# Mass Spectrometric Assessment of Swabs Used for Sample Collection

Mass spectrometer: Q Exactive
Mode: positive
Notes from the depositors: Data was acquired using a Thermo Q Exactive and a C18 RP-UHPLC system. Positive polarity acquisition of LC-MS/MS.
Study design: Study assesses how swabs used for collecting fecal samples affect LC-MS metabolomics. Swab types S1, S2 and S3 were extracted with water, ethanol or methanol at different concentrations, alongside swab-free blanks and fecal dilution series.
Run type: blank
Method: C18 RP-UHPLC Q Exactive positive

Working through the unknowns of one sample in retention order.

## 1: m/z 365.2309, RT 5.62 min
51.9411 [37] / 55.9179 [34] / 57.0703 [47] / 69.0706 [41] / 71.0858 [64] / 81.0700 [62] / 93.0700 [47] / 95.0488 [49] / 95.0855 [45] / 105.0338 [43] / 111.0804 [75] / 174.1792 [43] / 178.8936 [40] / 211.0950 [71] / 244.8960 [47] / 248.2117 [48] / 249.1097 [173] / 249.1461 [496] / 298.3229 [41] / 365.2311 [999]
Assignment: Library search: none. No confident formula. Low-mass fragments fit 111.0804 C7H11O+, 95.0855 C7H11+, 93.0700 C7H9+, 81.0700 C6H9+, 71.0858 C5H11+, 69.0706 C5H9+, 57.0703 C4H9+.

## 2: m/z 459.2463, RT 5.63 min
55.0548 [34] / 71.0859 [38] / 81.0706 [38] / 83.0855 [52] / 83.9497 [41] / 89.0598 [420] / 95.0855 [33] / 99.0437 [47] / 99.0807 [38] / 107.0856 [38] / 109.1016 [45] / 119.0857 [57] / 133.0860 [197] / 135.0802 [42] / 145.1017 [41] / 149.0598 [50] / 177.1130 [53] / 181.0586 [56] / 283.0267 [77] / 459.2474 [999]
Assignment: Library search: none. Formula candidates: C23H36N2NaO6+ (90% of fragment height). Low-mass fragments fit 145.1017 C11H13+, 133.0860 C6H13O3+, 119.0857 C9H11+, 109.1016 C8H13+, 107.0856 C8H11+, 99.0807 C6H11O+, 95.0855 C7H11+, 89.0598 C4H9O2+, 83.0855 C6H11+, 81.0706 C6H9+, 71.0859 C5H11+, 55.0548 C4H7+.

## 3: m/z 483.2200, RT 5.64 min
55.0546 [53] [C4H7+] / 57.0340 [750] [C3H5O+] / 59.0496 [188] [C3H7O+] / 69.0701 [58] [C5H9+] / 71.0859 [53] [C5H11+] / 79.0542 [67] [C6H7+] / 81.0702 [90] [C6H9+] / 87.0437 [51] [C4H7O2+] / 89.0596 [208] [C4H9O2+] / 91.0544 [69] [C7H7+] / 93.0701 [317] [C7H9+] / 95.0855 [60] [C7H11+] / 99.0806 [196] [C6H11O+] / 105.0334 [59] [C7H5O+] / 109.0650 [71] [C7H9O+] / 115.0753 [89] [C6H11O2+] / 117.0911 [56] [C6H13O2+] / 119.0858 [56] [C9H11+] / 121.1012 [76] [C9H13+] / 133.0862 [85] [C6H13O3+] / 157.1225 [251] [C9H17O2+] / 165.0912 [753] [C10H13O2+] / 183.1021 [263] [C10H15O3+] / 189.7985 [53] / 225.1122 [999] [C12H17O4+] / 285.1323 [83] / 320.7821 [54] / 483.2218 [257] [precursor]
Assignment: Tentative composition C22H36NaO10+. This ion alone may not settle the call.

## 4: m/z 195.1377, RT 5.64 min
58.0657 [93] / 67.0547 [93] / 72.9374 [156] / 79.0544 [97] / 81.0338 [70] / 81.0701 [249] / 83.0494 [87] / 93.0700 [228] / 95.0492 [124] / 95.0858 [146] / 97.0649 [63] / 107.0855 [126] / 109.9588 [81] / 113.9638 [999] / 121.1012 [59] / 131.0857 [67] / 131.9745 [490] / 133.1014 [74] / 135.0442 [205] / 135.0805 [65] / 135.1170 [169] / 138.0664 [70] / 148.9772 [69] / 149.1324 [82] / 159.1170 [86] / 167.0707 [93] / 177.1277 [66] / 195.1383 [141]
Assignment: Composition C12H19O2+; not identified further.

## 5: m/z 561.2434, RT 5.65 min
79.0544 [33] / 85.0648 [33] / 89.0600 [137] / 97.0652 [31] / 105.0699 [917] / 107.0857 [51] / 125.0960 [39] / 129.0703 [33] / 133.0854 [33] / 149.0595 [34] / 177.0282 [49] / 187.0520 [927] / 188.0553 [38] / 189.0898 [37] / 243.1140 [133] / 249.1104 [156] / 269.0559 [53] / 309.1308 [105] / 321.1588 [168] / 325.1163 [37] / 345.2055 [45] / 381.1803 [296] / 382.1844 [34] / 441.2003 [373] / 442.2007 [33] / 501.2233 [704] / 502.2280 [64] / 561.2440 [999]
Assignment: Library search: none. No confident formula. Neutral losses: C2H4O2 to 501.2233, C6H12O6 to 381.1803. Low-mass fragments fit 107.0857 C8H11+, 105.0699 C8H9+, 89.0600 C4H9O2+.

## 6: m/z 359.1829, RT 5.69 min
57.0705 [27] [C4H9+] / 65.9629 [18] / 69.0704 [25] [C5H9+] / 81.0702 [34] [C6H9+] / 95.0861 [29] [C7H11+] / 105.0703 [26] [C8H9+] / 111.9687 [109] / 127.1119 [25] [C8H15O+] / 129.9787 [33] / 149.0601 [29] [C9H9O2+] / 154.0044 [19] / 189.1264 [24] / 209.9365 [34] / 243.0991 [108] [C13H16NaO3+ (loss of C6H12O2)] / 341.2489 [29] / 359.1833 [999] [precursor]
Assignment: Tentative composition C19H28NaO5+.

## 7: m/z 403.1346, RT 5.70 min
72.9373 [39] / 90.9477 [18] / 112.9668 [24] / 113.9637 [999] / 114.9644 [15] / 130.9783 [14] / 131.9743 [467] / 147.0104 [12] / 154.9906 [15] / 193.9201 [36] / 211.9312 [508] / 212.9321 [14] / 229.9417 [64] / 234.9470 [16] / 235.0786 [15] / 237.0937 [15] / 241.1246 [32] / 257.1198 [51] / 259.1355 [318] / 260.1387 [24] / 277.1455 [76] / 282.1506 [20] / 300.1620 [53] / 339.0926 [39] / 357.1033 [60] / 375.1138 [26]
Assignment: Probably not a sample metabolite as such: iron adduct ion, FeC16H31N2O4S+.

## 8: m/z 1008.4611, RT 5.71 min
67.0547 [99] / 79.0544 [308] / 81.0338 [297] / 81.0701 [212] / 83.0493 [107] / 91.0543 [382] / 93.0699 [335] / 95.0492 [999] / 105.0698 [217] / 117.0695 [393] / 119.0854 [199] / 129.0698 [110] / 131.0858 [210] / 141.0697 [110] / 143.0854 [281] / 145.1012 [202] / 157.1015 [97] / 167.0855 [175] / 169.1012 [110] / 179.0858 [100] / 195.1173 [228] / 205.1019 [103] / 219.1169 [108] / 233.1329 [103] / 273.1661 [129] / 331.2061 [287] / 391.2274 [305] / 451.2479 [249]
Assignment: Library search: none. No confident formula. Low-mass fragments fit 169.1012 C13H13+, 157.1015 C12H13+, 145.1012 C11H13+, 143.0854 C11H11+, 141.0697 C11H9+, 131.0858 C10H11+, 129.0698 C10H9+, 119.0854 C9H11+, 117.0695 C9H9+, 105.0698 C8H9+, 95.0492 C6H7O+, 93.0699 C7H9+, 91.0543 C7H7+, 83.0493 C5H7O+, 81.0701 C6H9+, 81.0338 C5H5O+, 79.0544 C6H7+, 67.0547 C5H7+.
